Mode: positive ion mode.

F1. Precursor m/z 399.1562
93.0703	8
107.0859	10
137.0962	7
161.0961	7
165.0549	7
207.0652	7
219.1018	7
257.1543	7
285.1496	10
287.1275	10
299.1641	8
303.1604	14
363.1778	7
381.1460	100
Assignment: Mass differences fit H2O to 381.1460. Ranked ion formulas (unconfirmed): C24H24NaO4+ 0.55; C21H23N2O6+ 0.13; C20H28ClO6+ 0.09. If right, neutral C24H24O4, [M+Na]+. Under C24H24NaO4+: assigned ions: 381.1460 C24H22NaO3+, 287.1275 C17H19O4+, 285.1496 C18H21O3+, 257.1543 C17H21O2+, 219.1018 C13H15O3+, 207.0652 C11H11O4+, 165.0549 C9H9O3+, 161.0961 C11H13O+, 137.0962 C9H13O+, 107.0859 C8H11+, 93.0703 C7H9+. Retention 479 s.

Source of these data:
Source given for the study: environmental samples
Acquired on: Q Exactive
Preparation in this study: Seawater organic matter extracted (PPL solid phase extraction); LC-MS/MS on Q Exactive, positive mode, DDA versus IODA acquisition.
Run details: method: IODA acquisition, positive mode; material: seawater dissolved organic matter
Project: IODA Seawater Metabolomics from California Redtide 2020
